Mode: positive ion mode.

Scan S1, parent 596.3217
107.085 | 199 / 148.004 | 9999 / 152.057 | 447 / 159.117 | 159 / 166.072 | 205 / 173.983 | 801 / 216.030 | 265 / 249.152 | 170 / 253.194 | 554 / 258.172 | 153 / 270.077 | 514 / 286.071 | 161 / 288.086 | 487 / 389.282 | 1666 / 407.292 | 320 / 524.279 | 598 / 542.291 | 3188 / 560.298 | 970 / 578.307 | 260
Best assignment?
Ion formula probably C29H51NNaO8S+. Estimated probability 0.78. RT 4.4 min.
Peak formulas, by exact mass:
  173.983 C3H5NNaO4S+
  253.194 C19H25+
  270.077 C10H17NNaO4S+
  288.086 C15H14NO5+

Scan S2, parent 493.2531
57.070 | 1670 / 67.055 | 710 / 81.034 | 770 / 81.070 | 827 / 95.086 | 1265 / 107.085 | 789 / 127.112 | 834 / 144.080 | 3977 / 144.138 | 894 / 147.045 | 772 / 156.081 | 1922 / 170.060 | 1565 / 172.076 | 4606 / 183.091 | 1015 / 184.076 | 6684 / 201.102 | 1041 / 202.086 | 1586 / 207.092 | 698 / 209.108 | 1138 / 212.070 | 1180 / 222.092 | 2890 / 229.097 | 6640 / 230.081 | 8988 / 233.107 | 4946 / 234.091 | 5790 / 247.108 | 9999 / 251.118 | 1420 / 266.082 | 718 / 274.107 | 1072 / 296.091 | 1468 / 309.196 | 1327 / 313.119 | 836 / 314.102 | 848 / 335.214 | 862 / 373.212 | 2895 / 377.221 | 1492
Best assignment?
Low-mass fragments fit 156.081 C11H10N+, 144.138 C8H18NO+, 144.080 C10H10N+, 127.112 C8H15O+, 107.085 C8H11+, 95.086 C7H11+, 81.070 C6H9+, 81.034 C5H5O+, 67.055 C5H7+, 57.070 C4H9+. Formula: undetermined. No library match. RT 4.3 min.

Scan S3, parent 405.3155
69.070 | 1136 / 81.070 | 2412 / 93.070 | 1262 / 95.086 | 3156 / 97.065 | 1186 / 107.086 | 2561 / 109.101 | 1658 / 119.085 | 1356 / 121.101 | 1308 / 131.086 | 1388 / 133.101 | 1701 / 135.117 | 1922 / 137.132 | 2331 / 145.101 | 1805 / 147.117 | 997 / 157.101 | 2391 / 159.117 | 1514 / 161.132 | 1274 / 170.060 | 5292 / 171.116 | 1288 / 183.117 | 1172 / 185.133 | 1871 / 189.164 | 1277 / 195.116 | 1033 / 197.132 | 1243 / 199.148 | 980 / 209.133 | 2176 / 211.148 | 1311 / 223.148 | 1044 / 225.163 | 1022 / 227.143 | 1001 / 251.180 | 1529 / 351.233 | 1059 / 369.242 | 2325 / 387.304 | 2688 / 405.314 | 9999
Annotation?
Ion formula probably C29H41O+. Another ion of the same compound would help confirm this. Estimated probability 0.82. RT 4.5 min.
Peak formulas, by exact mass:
  69.070 C5H9+
  81.070 C6H9+
  93.070 C7H9+
  95.086 C7H11+
  97.065 C6H9O+
  107.086 C8H11+
  109.101 C8H13+
  119.085 C9H11+
  121.101 C9H13+
  131.086 C10H11+
  133.101 C10H13+
  135.117 C10H15+
  137.132 C10H17+
  145.101 C11H13+
  147.117 C11H15+
  157.101 C12H13+
  159.117 C12H15+
  161.132 C12H17+
  171.116 C13H15+
  183.117 C14H15+
  185.133 C14H17+
  189.164 C14H21+
  195.116 C15H15+
  197.132 C15H17+
  199.148 C15H19+
  209.133 C16H17+ loss of C13H24O
  211.148 C16H19+ loss of C13H22O
  223.148 C17H19+ loss of C12H22O
  225.163 C17H21+ loss of C12H20O
  227.143 C16H19O+ loss of C13H22
  251.180 C19H23+ loss of C10H18O
  387.304 C29H39+ loss of H2O
  405.314 C29H41O+ precursor

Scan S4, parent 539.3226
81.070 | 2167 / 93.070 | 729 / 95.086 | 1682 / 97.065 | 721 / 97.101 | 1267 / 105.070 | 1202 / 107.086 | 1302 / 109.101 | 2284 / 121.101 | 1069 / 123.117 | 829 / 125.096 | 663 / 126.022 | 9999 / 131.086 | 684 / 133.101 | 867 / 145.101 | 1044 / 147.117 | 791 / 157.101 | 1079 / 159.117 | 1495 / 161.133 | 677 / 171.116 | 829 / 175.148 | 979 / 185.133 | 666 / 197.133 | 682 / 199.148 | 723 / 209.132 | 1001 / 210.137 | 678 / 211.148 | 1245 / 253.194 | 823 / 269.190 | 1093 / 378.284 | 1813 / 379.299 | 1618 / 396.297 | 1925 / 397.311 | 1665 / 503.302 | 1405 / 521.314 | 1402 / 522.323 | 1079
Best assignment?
Neutral losses: 2 H2O to 503.302. Low-mass fragments fit 171.116 C13H15+, 161.133 C12H17+, 159.117 C12H15+, 157.101 C12H13+, 147.117 C11H15+, 145.101 C11H13+, 133.101 C10H13+, 131.086 C10H11+, 125.096 C8H13O+, 123.117 C9H15+, 121.101 C9H13+, 109.101 C8H13+, 107.086 C8H11+, 105.070 C8H9+, 97.101 C7H13+, 97.065 C6H9O+, 95.086 C7H11+, 93.070 C7H9+, 81.070 C6H9+. Formula: undetermined. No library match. RT 4.9 min.

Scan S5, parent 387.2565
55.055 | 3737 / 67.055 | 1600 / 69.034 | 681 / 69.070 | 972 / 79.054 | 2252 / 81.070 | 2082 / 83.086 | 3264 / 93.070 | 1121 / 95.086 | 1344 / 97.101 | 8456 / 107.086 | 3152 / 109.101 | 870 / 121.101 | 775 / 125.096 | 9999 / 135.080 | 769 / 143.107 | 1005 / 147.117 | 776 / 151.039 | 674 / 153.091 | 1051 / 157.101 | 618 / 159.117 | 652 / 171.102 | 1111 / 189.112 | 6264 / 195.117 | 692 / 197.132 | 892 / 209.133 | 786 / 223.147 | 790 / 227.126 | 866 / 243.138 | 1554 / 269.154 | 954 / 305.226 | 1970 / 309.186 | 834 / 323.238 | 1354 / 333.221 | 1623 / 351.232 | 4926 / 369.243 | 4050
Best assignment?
Low-mass fragments fit 171.102 C9H15O3+, 159.117 C12H15+, 157.101 C12H13+, 147.117 C11H15+, 143.107 C8H15O2+, 125.096 C8H13O+, 121.101 C9H13+, 109.101 C8H13+, 107.086 C8H11+, 97.101 C7H13+, 95.086 C7H11+, 93.070 C7H9+, 83.086 C6H11+, 81.070 C6H9+, 79.054 C6H7+, 69.070 C5H9+, 69.034 C4H5O+, 67.055 C5H7+, 55.055 C4H7+. Ranked ion formulas (unconfirmed): C21H39O4S+ (score 0.37, explains 72%). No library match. RT 4.4 min.

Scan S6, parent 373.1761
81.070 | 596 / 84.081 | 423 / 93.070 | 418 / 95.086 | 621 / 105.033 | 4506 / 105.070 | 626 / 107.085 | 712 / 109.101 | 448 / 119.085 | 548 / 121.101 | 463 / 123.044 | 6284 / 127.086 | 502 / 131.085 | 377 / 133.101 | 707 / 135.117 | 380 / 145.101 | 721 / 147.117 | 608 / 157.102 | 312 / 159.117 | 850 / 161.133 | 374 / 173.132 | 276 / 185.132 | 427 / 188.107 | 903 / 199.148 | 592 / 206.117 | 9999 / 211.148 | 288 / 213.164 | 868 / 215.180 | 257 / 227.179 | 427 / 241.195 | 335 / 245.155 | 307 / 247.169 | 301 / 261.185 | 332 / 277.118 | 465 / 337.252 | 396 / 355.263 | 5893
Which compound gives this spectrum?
Ion formula probably C20H25N2O5+. Estimated probability 0.60. RT 4.3 min.
Peak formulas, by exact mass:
  81.070 C6H9+
  84.081 C5H10N+
  93.070 C7H9+
  95.086 C7H11+
  105.033 C7H5O+
  105.070 C8H9+
  107.085 C8H11+
  109.101 C8H13+
  119.085 C9H11+
  121.101 C9H13+
  123.044 C7H7O2+
  127.086 C6H11N2O+
  133.101 C10H13+
  145.101 C11H13+
  147.117 C11H15+
  159.117 C12H15+
  185.132 C14H17+ loss of C6H8N2O5
  188.107 C12H14NO+ loss of C8H11NO4
  199.148 C15H19+ loss of C5H6N2O5
  206.117 C12H16NO2+ loss of C8H9NO3
  213.164 C16H21+ loss of C4H4N2O5
  227.179 C17H23+ loss of C3H2N2O5
  277.118 C14H17N2O4+ loss of C6H8O

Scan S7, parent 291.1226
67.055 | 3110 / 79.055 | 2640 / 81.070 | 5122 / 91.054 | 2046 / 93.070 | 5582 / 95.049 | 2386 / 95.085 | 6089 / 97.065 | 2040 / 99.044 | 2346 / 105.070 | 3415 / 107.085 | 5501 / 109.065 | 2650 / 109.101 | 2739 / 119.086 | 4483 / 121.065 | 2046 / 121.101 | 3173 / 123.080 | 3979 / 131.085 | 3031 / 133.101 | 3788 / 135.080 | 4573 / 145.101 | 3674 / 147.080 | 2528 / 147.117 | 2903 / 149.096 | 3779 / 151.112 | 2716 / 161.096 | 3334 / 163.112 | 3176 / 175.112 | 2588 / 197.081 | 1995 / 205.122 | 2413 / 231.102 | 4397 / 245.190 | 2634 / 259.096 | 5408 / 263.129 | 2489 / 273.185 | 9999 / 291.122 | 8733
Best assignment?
Ion formula probably C16H19O5+. Estimated probability 0.85. RT 4.5 min.
Peak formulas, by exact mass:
  67.055 C5H7+
  79.055 C6H7+
  81.070 C6H9+
  91.054 C7H7+
  93.070 C7H9+ loss of C9H10O5
  95.049 C6H7O+ loss of C10H12O4
  95.085 C7H11+ loss of C9H8O5
  97.065 C6H9O+ loss of C10H10O4
  99.044 C5H7O2+ loss of C11H12O3
  105.070 C8H9+ loss of C8H10O5
  107.085 C8H11+ loss of C8H8O5
  109.065 C7H9O+ loss of C9H10O4
  109.101 C8H13+ loss of C8H6O5
  119.086 C9H11+ loss of C7H8O5
  121.065 C8H9O+ loss of C8H10O4
  121.101 C9H13+ loss of C7H6O5
  123.080 C8H11O+ loss of C8H8O4
  131.085 C10H11+ loss of C6H8O5
  133.101 C10H13+ loss of C6H6O5
  135.080 C9H11O+ loss of C7H8O4
  145.101 C11H13+ loss of C5H6O5
  147.080 C10H11O+ loss of C6H8O4
  147.117 C11H15+ loss of C5H4O5
  149.096 C10H13O+ loss of C6H6O4
  151.112 C10H15O+ loss of C6H4O4
  161.096 C11H13O+ loss of C5H6O4
  163.112 C11H15O+ loss of C5H4O4
  175.112 C12H15O+ loss of C4H4O4
  197.081 C10H13O4+ loss of C6H6O
  205.122 C13H17O2+ loss of C3H2O3
  231.102 C14H15O3+ loss of C2H4O2
  259.096 C15H15O4+ loss of CH4O
  291.122 C16H19O5+ precursor

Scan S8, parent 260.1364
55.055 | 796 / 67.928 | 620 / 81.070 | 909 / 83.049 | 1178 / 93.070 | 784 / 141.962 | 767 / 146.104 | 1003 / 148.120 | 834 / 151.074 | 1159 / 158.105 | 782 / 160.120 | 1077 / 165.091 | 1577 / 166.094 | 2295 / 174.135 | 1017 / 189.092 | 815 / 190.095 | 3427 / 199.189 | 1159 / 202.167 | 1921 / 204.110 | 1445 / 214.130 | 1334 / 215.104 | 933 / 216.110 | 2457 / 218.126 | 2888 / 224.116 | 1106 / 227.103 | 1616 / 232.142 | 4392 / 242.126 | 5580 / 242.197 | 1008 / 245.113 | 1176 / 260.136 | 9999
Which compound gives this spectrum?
Ion formula probably C16H19O3+. What was isolated is the M+1 isotope of that ion. RT 4.2 min.

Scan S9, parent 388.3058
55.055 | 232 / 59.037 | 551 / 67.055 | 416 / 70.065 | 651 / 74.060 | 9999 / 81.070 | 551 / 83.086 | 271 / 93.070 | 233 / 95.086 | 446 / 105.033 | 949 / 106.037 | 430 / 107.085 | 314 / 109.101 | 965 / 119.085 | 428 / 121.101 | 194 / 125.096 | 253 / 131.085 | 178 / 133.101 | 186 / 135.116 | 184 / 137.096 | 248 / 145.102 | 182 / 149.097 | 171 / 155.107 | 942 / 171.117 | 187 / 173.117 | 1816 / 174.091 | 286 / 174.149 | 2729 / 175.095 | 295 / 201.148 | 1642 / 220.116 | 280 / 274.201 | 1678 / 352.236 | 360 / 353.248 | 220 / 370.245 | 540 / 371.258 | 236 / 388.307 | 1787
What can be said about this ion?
Tentatively the lipid CAR 14:0;O (C21H41NO5, [M+H]+). This scan alone may not settle the call. Estimated probability 0.79. RT 4.9 min.
Peak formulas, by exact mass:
  67.055 C5H7+
  70.065 C4H8N+
  74.060 C3H8NO+
  81.070 C6H9+
  95.086 C7H11+
  105.033 C7H5O+
  109.101 C8H13+
  119.085 C9H11+
  155.107 C9H15O2+
  173.117 C9H17O3+
  174.149 C9H20NO2+
  201.148 C11H21O3+ loss of C10H21NO2
  274.201 C14H28NO4+ loss of C7H14O
  388.307 C21H42NO5+ precursor

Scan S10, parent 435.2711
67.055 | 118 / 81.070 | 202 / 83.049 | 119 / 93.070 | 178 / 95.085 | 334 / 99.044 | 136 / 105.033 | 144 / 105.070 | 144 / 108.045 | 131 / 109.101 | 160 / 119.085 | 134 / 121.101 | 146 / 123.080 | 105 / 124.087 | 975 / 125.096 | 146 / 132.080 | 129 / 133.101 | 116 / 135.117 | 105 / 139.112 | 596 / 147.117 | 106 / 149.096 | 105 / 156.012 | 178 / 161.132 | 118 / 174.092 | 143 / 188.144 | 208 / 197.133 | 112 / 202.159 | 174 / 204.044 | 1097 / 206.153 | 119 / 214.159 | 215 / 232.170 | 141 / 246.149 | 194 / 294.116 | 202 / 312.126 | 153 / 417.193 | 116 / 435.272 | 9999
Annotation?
Low-mass fragments fit 161.132 C12H17+, 149.096 C10H13O+, 147.117 C11H15+, 139.112 C9H15O+, 135.117 C10H15+, 133.101 C10H13+, 132.080 C9H10N+, 125.096 C8H13O+, 124.087 C6H10N3+, 123.080 C8H11O+, 121.101 C9H13+, 119.085 C9H11+, 109.101 C8H13+, 108.045 C6H6NO+, 105.070 C8H9+, 99.044 C5H7O2+, 95.085 C7H11+, 93.070 C7H9+, 83.049 C5H7O+, 81.070 C6H9+, 67.055 C5H7+. Ranked ion formulas (unconfirmed): C21H35N6O4+ (score 0.18, explains 84%). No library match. RT 4.7 min.

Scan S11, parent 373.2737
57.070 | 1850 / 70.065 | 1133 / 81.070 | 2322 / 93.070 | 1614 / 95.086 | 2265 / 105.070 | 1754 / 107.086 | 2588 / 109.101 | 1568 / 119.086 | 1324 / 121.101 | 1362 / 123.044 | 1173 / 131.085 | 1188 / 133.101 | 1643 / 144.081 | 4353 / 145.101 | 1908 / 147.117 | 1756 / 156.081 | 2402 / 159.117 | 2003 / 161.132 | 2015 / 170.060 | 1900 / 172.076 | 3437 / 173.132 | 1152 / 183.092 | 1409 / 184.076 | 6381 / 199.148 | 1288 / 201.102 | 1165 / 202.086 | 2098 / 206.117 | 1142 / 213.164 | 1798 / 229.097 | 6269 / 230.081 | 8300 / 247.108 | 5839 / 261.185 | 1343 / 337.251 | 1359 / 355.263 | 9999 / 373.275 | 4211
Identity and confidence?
Neutral losses: H2O to 355.263. Low-mass fragments fit 173.132 C13H17+, 161.132 C12H17+, 159.117 C12H15+, 156.081 C11H10N+, 147.117 C11H15+, 145.101 C11H13+, 144.081 C10H10N+, 133.101 C10H13+, 131.085 C10H11+, 123.044 C7H7O2+, 121.101 C9H13+, 119.086 C9H11+, 109.101 C8H13+, 107.086 C8H11+, 105.070 C8H9+, 95.086 C7H11+, 93.070 C7H9+, 81.070 C6H9+, 70.065 C4H8N+, 57.070 C4H9+. Formula: undetermined. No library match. RT 4.4 min.

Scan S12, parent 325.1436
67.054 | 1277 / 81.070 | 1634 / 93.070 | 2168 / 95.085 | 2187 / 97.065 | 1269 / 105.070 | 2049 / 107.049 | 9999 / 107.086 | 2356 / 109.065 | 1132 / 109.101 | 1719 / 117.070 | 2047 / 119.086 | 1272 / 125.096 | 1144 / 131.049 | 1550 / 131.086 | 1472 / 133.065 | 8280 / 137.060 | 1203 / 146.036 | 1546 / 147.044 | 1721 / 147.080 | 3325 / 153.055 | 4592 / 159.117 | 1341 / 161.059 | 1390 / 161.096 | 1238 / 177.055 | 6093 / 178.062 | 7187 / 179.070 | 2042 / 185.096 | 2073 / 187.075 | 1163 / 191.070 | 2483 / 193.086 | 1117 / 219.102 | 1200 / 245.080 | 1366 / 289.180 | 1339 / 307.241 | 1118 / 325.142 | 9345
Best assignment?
Ion formula probably C20H21O4+. This scan alone may not settle the call. Estimated probability 0.79. RT 4.3 min.
Peak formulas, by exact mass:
  67.054 C5H7+
  81.070 C6H9+
  93.070 C7H9+
  95.085 C7H11+
  97.065 C6H9O+
  105.070 C8H9+
  107.049 C7H7O+
  107.086 C8H11+
  109.065 C7H9O+
  109.101 C8H13+
  117.070 C9H9+
  119.086 C9H11+
  125.096 C8H13O+
  131.049 C9H7O+ loss of C11H14O3
  131.086 C10H11+ loss of C10H10O4
  133.065 C9H9O+ loss of C11H12O3
  137.060 C8H9O2+ loss of C12H12O2
  146.036 C9H6O2+•
  147.044 C9H7O2+ loss of C11H14O2
  147.080 C10H11O+ loss of C10H10O3
  153.055 C8H9O3+ loss of C12H12O
  159.117 C12H15+ loss of C8H6O4
  161.059 C10H9O2+ loss of C10H12O2
  161.096 C11H13O+ loss of C9H8O3
  177.055 C10H9O3+ loss of C10H12O
  178.062 C10H10O3+•
  179.070 C10H11O3+ loss of C10H10O
  185.096 C13H13O+ loss of C7H8O3
  187.075 C12H11O2+ loss of C8H10O2
  191.070 C11H11O3+ loss of C9H10O
  193.086 C11H13O3+ loss of C9H8O
  219.102 C13H15O3+ loss of C7H6O
  245.080 C14H13O4+ loss of C6H8
  325.142 C20H21O4+ precursor

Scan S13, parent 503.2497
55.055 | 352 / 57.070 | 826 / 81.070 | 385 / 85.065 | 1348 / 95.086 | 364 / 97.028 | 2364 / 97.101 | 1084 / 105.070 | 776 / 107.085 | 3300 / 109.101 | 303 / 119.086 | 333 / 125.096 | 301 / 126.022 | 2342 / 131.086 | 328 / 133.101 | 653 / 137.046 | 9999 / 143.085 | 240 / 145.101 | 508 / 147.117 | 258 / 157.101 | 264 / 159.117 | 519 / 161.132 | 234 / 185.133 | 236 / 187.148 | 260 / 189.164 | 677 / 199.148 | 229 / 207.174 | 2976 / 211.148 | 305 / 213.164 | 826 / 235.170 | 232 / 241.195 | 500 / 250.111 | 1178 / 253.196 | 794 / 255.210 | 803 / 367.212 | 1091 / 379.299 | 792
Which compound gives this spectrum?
Low-mass fragments fit 159.117 C12H15+, 145.101 C11H13+, 137.046 C5H5N4O+, 133.101 C10H13+, 107.085 C8H11+, 105.070 C8H9+, 97.101 C7H13+, 97.028 C5H5O2+, 85.065 C5H9O+, 57.070 C4H9+. Ranked ion formulas (unconfirmed): C25H35N4O7+ (score 0.23, explains 90%). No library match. RT 4.6 min.

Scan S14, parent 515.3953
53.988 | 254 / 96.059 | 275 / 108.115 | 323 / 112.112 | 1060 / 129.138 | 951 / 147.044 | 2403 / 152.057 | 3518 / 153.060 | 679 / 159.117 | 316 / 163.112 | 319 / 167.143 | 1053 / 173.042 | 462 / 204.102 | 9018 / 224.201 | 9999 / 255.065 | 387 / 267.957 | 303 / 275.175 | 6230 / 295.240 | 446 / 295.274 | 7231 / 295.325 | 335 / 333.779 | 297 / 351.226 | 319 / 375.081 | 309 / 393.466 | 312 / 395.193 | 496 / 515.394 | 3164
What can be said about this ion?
Low-mass fragments fit 167.143 C11H19O+, 129.138 C7H17N2+, 112.112 C7H14N+. Ranked ion formulas (unconfirmed): C30H51N4O3+ (score 0.21, explains 69%). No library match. RT 4.3 min.

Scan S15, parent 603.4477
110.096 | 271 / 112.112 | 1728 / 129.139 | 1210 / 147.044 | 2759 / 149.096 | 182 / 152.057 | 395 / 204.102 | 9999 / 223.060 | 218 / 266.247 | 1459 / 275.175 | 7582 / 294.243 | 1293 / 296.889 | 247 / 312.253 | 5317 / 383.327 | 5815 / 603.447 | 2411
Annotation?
Ranked ion formulas (unconfirmed): C34H59N4O5+ (score 0.56, explains 94%). Top candidate: [M+H]+ of C34H58N4O5. If C34H59N4O5+: main product ions: 383.327 C22H43N2O3+, 312.253 C18H34NO3+, 294.243 C18H32NO2+, 275.175 C16H23N2O2+, 266.247 C17H32NO+, 204.102 C12H14NO2+, 147.044 C9H7O2+, 129.139 C7H17N2+, 112.112 C7H14N+. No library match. RT 4.5 min.

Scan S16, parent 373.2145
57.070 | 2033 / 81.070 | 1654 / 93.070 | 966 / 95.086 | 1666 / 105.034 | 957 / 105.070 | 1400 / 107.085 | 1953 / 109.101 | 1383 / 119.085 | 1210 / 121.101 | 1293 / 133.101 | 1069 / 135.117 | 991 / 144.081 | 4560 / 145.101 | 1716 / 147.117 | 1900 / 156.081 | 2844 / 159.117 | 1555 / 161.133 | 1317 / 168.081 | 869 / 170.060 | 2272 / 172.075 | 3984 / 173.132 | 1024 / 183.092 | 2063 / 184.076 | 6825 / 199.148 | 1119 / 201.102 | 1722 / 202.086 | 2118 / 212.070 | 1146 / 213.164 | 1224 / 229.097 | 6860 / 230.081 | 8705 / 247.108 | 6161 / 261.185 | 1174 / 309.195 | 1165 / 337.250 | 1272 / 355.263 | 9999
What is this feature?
Low-mass fragments fit 173.132 C13H17+, 161.133 C12H17+, 159.117 C12H15+, 156.081 C11H10N+, 147.117 C11H15+, 145.101 C11H13+, 144.081 C10H10N+, 135.117 C10H15+, 133.101 C10H13+, 121.101 C9H13+, 119.085 C9H11+, 109.101 C8H13+, 107.085 C8H11+, 105.070 C8H9+, 95.086 C7H11+, 93.070 C7H9+, 81.070 C6H9+, 57.070 C4H9+. Formula: undetermined. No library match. RT 4.3 min.

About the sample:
Source given for the study: environmental samples
Acquired on: Q Exactive
Method: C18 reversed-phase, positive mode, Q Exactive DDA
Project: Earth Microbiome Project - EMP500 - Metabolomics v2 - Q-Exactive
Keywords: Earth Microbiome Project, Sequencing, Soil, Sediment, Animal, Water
